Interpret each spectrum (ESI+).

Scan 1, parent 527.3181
63.0221 48 C5H3+
67.0548 48 C5H7+
70.0653 62
81.0698 57 C6H9+
84.0809 73
86.0963 98
91.0543 53 C7H7+
93.0701 52 C7H9+
110.0711 60
116.0704 62
119.0857 68 C9H11+
120.0805 77
121.1014 73 C9H13+
185.0420 488 C6H10NaO5+
191.1866 50
337.2552 57
363.2512 64 C20H36NaO4+
364.2558 190
365.2659 999 C20H38NaO4+
366.2715 68
457.8575 53
527.3211 974 precursor
Call: C26H48NaO9+; most likely C26H48O9 as [M+Na]+. No structure assigned. Retention 4.1 min.

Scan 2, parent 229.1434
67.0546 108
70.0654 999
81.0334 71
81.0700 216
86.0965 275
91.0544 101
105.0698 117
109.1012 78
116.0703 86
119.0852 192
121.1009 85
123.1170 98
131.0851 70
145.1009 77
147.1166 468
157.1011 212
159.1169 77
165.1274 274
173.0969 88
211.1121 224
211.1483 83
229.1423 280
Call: Losses from the precursor: CH2O2 + H2O to 165.1274. Fragments with one fitting formula: 165.1274 C11H17O+, 123.1170 C9H15+, 121.1009 C9H13+, 109.1012 C8H13+, 86.0965 C5H12N+, 81.0700 C6H9+, 81.0334 C5H5O+, 70.0654 C4H8N+, 67.0546 C5H7+. Often a marker: 86.0965 (leucine or isoleucine immonium), 70.0654 (proline immonium); isomers are possible. Formula: undetermined. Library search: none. Retention 4.1 min.

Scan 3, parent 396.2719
70.0654 83 C4H8N+
72.0811 170 C4H10N+
81.0701 64 C6H9+
84.0808 24 C5H10N+
93.0697 40 C7H9+
95.0855 63 C7H11+
105.0700 27 C8H9+
109.1011 26 C8H13+
133.1021 39 C10H13+
161.1326 47 C12H17+
175.0757 42 C11H11O2+
255.1726 22
263.0803 48
273.1855 24
309.0872 24
344.2581 69
361.2861 131
377.2343 24
377.2809 43
379.2479 41 C22H35O5+ (loss of NH3)
379.2954 174
396.2757 999 precursor
Call: Ion formula probably C22H38NO5+. Retention 3.9 min.

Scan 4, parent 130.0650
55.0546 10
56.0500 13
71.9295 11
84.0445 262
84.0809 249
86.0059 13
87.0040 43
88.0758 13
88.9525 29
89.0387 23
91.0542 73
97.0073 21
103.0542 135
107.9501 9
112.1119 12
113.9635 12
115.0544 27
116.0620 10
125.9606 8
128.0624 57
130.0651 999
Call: Ion formula probably C9H8N+. Retention 4.0 min.

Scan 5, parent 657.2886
70.0655 123 C4H8N+
72.0810 71 C4H10N+
86.0964 112 C5H12N+
117.0512 59
120.0805 95 C8H10N+
163.0603 91 C6H11O5+
201.7696 50
205.0713 208
313.1508 266 C13H21N4O5+
317.1241 266
318.1342 76 C17H20NO5+
329.1465 217
361.1163 999 C19H18N2NaO4+
362.1209 70
370.8696 54
393.1423 62 C20H22N2NaO5+
485.1909 126
501.1855 222 C26H28N3NaO6+•
546.4351 59
625.2620 125 C33H38N4NaO7+ (loss of CH4O)
636.3680 82
657.2894 244 precursor
Call: C34H42N4NaO8+; most likely C34H42N4O8 as [M+Na]+. No structure assigned. Retention 4.0 min.
Candidates for C34H42N4O8 [M+Na]+, with the chance of each: CCC1=C(C)C(Cc2[nH]c(C3c4[nH]c(CC5NC(=O)C(C)=C5CCO)c(C)c4C(=O)C3C(=O)OC)c(CCC(=O)O)c2C)NC1=O (in silico): 0.16; not listed: 0.84

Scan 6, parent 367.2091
81.0701 159 C6H9+
93.0699 215 C7H9+
95.0856 320 C7H11+
143.0854 335 C11H11+
145.1013 327 C11H13+
157.1010 221 C12H13+
169.1013 229 C13H13+
171.1167 307 C13H15+
175.0385 184 C10H7O3+
183.1173 170 C14H15+
197.1324 375 C15H17+
207.0652 341 C11H11O4+
223.1483 692 C17H19+
225.1634 264 C17H21+
241.1587 457 C17H21O+
261.1489 287 C16H21O3+
287.1639 999 C18H23O3+ (loss of C2H8O3)
301.1793 253 C19H25O3+ (loss of CH6O3)
305.2268 183
313.1797 316 C20H25O3+ (loss of 3 H2O)
323.2367 236
351.2304 357
Call: Ion formula probably C20H31O6+. Another ion of the same compound would help confirm this. Retention 4.0 min.

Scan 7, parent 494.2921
70.0656 77 C4H8N+
72.0810 84 C4H10N+
81.0701 85 C6H9+
84.0808 106 C5H10N+
85.0649 63 C5H9O+
86.0964 331 C5H12N+
108.0479 117 C3H10NOS+
109.1014 126 C8H13+
120.0810 94 C8H10N+
121.1011 67 C9H13+
124.0430 670 C3H10NO2S+
130.0650 999 C9H8N+
162.0550 530 C9H8NO2+
312.0504 88
317.2267 68 C24H29+
331.1803 62
335.2379 269 C24H31O+
337.1183 67
340.0456 70
430.2961 218 C26H40NO4+ (loss of CH4OS)
445.7056 61
494.2897 118 precursor
Call: Ion formula probably C27H44NO5S+. A better scan would help confirm this. Retention 4.0 min.
Candidates for C27H43NO5S [M+H]+, with the chance of each: CC(CCC(=O)NCCS(C)=O)C1CCC2C3C(=O)CC4CC(O)CCC4(C)C3CC(=O)C12C (in silico): 0.10; not listed: 0.90

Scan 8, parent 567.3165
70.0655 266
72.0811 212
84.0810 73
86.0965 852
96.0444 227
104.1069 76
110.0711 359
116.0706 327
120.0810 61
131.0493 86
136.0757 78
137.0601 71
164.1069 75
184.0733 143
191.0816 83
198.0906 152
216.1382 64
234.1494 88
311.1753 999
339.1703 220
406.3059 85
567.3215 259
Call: Fragments with one fitting formula: 164.1069 C10H14NO+, 137.0601 C8H9O2+, 136.0757 C8H10NO+, 120.0810 C8H10N+, 116.0706 C5H10NO2+, 110.0711 C5H8N3+, 104.1069 C5H14NO+, 96.0444 C5H6NO+, 86.0965 C5H12N+, 84.0810 C5H10N+, 72.0811 C4H10N+, 70.0655 C4H8N+. Often a marker: 110.0711 (histidine immonium), 70.0655 (proline immonium); isomers are possible. Ranked ion formulas (unconfirmed): C31H43N4O6+ 0.14. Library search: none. Retention 3.9 min.

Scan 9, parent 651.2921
70.0654 231 C4H8N+
72.0810 68 C4H10N+
86.0964 282 C5H12N+
90.9988 57
94.0963 55
107.0491 82 C7H7O+
120.0803 80 C8H10N+
154.1541 57
155.0706 62 C8H11O3+
162.0543 68 C9H8NO2+
167.0701 411 C9H11O3+
167.8747 56
201.0547 873 C12H9O3+
213.0545 278 C13H9O3+
231.0644 276 C13H11O4+
303.0648 310 C19H11O4+
335.0924 672 C20H15O5+
349.1021 54
355.1163 297 C20H19O6+
367.1182 999 C21H19O6+
434.1642 65
485.2720 65
Call: Ion formula probably C35H43N2O10+. Retention 4.0 min.

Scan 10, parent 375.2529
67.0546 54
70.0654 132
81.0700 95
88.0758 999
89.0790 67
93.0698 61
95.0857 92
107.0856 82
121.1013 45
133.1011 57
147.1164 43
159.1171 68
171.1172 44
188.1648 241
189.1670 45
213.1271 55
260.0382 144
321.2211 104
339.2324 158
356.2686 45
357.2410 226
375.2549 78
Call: Losses from the precursor: 2 H2O to 339.2324, 3 H2O to 321.2211. Fragments with one fitting formula: 159.1171 C12H15+, 133.1011 C10H13+, 107.0856 C8H11+, 95.0857 C7H11+, 93.0698 C7H9+, 88.0758 C4H10NO+, 81.0700 C6H9+, 70.0654 C4H8N+, 67.0546 C5H7+. Formula: undetermined. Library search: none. Retention 4.0 min.

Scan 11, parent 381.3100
70.0654 153 C4H8N+
72.0810 999 C4H10N+
81.0700 340 C6H9+
83.0492 138 C5H7O+
95.0857 318 C7H11+
105.0700 314 C8H9+
107.0856 317 C8H11+
109.1012 137 C8H13+
119.0854 309 C9H11+
121.1011 313 C9H13+
123.1160 133 C9H15+
131.0854 182 C10H11+
135.1166 125 C10H15+
145.1014 282 C11H13+
149.1323 468 C11H17+
159.1168 146 C12H15+
161.1326 150 C12H17+
173.1328 150 C13H17+
197.1300 144
363.2607 379
363.3027 410
381.3152 617 precursor
Call: Ion formula probably C22H41N2O3+. Retention 4.0 min.

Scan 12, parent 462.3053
67.0548 89 C5H7+
81.0701 163 C6H9+
84.0445 335 C4H6NO+
86.0965 107 C5H12N+
95.0857 144 C7H11+
102.0550 218 C4H8NO2+
105.0701 62 C8H9+
107.0855 111 C8H11+
108.0478 106
109.1011 137 C8H13+
121.1013 65 C9H13+
126.0219 351
130.0499 999 C5H8NO3+
133.1009 99 C10H13+
136.0621 121
148.0604 772 C5H10NO4+
176.0553 110 C6H10NO5+
199.1489 62 C15H19+
208.0644 191
209.1322 119 C16H17+
279.2311 212 C18H31O2+
337.2530 236
Call: C23H44NO8+; most likely C23H43NO8 as [M+H]+. No structure assigned. Retention 3.9 min.
Candidates for C23H43NO8 [M+H]+, with the chance of each: O=C(O)CCC(NC(=O)CCCCCCCC(O)C(O)CCCCCCCCO)C(=O)O (in silico): 0.15; not listed: 0.85

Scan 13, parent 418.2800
60.0448 232 C2H6NO+
69.0702 171 C5H9+
70.0654 152 C4H8N+
72.0809 162 C4H10N+
81.0700 478 C6H9+
86.0601 733 C4H8NO+
88.0393 220 C3H6NO2+
95.0855 258 C7H11+
99.0806 397 C6H11O+
104.0704 271 C4H10NO2+
106.0500 609 C3H8NO3+
107.0855 166 C8H11+
109.1013 224 C8H13+
121.1012 173 C9H13+
127.1117 235 C8H15O+
132.0656 999 C5H10NO3+
167.0702 206 C9H11O3+
181.0490 163 C9H9O4+
253.1951 157 C19H25+
255.2106 209 C19H27+
271.2053 221 C19H27O+
294.1357 927
Call: Ion formula probably C21H40NO7+. Another ion of the same compound would help confirm this. Retention 3.9 min.

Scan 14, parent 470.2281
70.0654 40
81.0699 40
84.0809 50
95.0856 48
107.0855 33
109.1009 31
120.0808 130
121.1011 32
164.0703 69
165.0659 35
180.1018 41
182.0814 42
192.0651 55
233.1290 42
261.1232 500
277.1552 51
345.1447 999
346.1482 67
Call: Ranked ion formulas (unconfirmed): C25H32N3O6+ 0.56. The first would be C25H31N3O6 as [M+H]+. If C25H32N3O6+: main product ions: 345.1447 C18H21N2O5+, 277.1552 C15H21N2O3+, 261.1232 C14H17N2O3+, 233.1290 C13H17N2O2+, 192.0651 C10H10NO3+, 182.0814 C9H12NO3+, 180.1018 C10H14NO2+, 164.0703 C9H10NO2+, 120.0808 C8H10N+, 95.0856 C7H11+, 84.0809 C5H10N+. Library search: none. Retention 4.0 min.

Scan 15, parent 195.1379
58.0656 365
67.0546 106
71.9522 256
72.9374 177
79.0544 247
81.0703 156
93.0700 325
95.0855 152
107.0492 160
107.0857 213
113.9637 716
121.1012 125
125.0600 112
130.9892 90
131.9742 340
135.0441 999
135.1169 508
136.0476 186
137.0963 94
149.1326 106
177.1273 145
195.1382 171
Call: Composition C12H19O2+; not identified further. May be an in-source fragment. Retention 3.9 min.

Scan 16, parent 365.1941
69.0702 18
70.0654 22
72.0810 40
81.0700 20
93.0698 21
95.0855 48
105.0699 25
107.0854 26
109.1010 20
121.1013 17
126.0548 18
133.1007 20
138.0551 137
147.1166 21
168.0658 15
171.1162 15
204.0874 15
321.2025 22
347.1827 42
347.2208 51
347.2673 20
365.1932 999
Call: Fragments with one fitting formula: 171.1162 C13H15+, 147.1166 C11H15+, 138.0551 C7H8NO2+, 133.1007 C10H13+, 126.0548 C6H8NO2+, 121.1013 C9H13+, 109.1010 C8H13+, 107.0854 C8H11+, 105.0699 C8H9+, 95.0855 C7H11+, 93.0698 C7H9+, 81.0700 C6H9+, 72.0810 C4H10N+, 70.0654 C4H8N+, 69.0702 C5H9+. Often a marker: 70.0654 (proline immonium); isomers are possible. Formula: undetermined. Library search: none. Retention 4.0 min.

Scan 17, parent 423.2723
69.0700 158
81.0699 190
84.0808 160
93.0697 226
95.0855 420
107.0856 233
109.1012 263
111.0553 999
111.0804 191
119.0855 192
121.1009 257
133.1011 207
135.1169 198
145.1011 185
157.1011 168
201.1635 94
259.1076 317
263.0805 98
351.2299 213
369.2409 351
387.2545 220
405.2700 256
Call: Losses from the precursor: 3 H2O to 369.2409. Fragments with one fitting formula: 157.1011 C12H13+, 145.1011 C11H13+, 135.1169 C10H15+, 133.1011 C10H13+, 121.1009 C9H13+, 119.0855 C9H11+, 111.0804 C7H11O+, 111.0553 C5H7N2O+, 109.1012 C8H13+, 107.0856 C8H11+, 95.0855 C7H11+, 93.0697 C7H9+, 84.0808 C5H10N+, 81.0699 C6H9+, 69.0700 C5H9+. Often a marker: 84.0808 (lysine or pipecolate immonium); isomers are possible. Formula: undetermined. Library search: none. Retention 4.0 min.

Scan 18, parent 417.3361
67.0545 68 C5H7+
69.0700 101 C5H9+
72.0810 175
81.0702 209 C6H9+
93.0697 63 C7H9+
95.0855 134 C7H11+
99.0804 123 C6H11O+
102.0912 134
105.0694 102 C8H9+
107.0856 149 C8H11+
109.1012 114 C8H13+
119.0856 106 C9H11+
130.0864 58
145.1010 58 C11H13+
147.1163 123 C11H15+
161.1327 63 C12H17+
167.0703 999 C9H11O3+
173.0599 174 C11H9O2+
181.0498 481
191.0705 211 C11H11O3+
332.1229 660
417.3350 372 precursor
Call: Ion formula probably C27H45O3+. Retention 4.1 min.

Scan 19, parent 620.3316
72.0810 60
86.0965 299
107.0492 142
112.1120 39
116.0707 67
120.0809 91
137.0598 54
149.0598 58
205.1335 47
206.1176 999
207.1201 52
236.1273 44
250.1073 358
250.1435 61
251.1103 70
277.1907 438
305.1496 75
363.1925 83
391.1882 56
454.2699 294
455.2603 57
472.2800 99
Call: Fragments with one fitting formula: 120.0809 C8H10N+, 116.0707 C5H10NO2+, 107.0492 C7H7O+, 86.0965 C5H12N+, 72.0810 C4H10N+. Often a marker: 86.0965 (leucine or isoleucine immonium); isomers are possible. Ranked ion formulas (unconfirmed): C33H47N3NaO7+ 0.20. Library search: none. Retention 3.9 min.

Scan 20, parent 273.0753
95.0491 178 C6H7O+
107.0491 341 C7H7O+
121.0286 33
123.0440 999 C7H7O2+
131.0856 46
145.1011 40
151.0390 321 C8H7O3+
153.0183 126 C7H5O4+
179.0338 497 C9H7O4+ (loss of C6H6O)
227.0705 187 C14H11O3+ (loss of CH2O2)
245.0803 40
255.0651 321 C15H11O4+ (loss of H2O)
255.1739 34
273.0755 907 precursor
Call: Tentatively BIDD:ER0071, O=C1c2c(O)cc(O)cc2OCC1c1ccc(O)cc1 (C15H12O5, [M+H]+). Retention 4.0 min.
Candidates for C15H12O5 [M+H]+, with the chance of each: BIDD:ER0071, O=C1c2c(O)cc(O)cc2OCC1c1ccc(O)cc1: 0.52; 6-Hydroxydihydrodaidzein, O=C1c2cc(O)c(O)cc2OCC1c1ccc(O)cc1: 0.18; 8-Hydroxydihydrodaidzein, O=C1c2ccc(O)c(O)c2OCC1c1ccc(O)cc1: 0.05; 7,8-dihydroxy-3-(4-hydroxyphenyl)-3,4-dihydrochromen-2-one, O=C1Oc2c(ccc(O)c2O)CC1c1ccc(O)cc1: 0.04; not listed: 0.21

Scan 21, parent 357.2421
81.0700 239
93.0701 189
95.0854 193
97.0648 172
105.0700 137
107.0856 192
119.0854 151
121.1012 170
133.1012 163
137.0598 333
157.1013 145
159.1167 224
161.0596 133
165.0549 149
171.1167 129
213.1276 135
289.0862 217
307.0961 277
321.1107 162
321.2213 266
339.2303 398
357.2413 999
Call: Losses from the precursor: 2 H2O to 321.2213. Fragments with one fitting formula: 171.1167 C13H15+, 159.1167 C12H15+, 157.1013 C12H13+, 133.1012 C10H13+, 121.1012 C9H13+, 119.0854 C9H11+, 107.0856 C8H11+, 105.0700 C8H9+, 97.0648 C6H9O+, 95.0854 C7H11+, 93.0701 C7H9+, 81.0700 C6H9+. Formula: undetermined. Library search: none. Retention 4.0 min.

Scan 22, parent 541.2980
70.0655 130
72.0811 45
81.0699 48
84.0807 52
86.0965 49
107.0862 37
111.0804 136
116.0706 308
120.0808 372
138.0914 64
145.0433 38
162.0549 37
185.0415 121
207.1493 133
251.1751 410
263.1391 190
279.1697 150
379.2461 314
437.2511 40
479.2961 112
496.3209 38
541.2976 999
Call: Losses from the precursor: C6H10O5 to 379.2461. Fragments with one fitting formula: 138.0914 C8H12NO+, 120.0808 C8H10N+, 116.0706 C5H10NO2+, 111.0804 C7H11O+, 86.0965 C5H12N+, 84.0807 C5H10N+, 81.0699 C6H9+, 72.0811 C4H10N+, 70.0655 C4H8N+. Often a marker: 120.0808 (phenylalanine immonium), 70.0655 (proline immonium); isomers are possible. Formula: undetermined. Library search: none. Retention 3.9 min.

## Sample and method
Organism or sample type: Homo sapiens
Mass spectrometer: Q Exactive
Preparation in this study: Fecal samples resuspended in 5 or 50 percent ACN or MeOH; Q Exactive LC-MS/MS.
Material: feces
Extract: 50% acetonitrile
Study: Fecal characterization test dataset
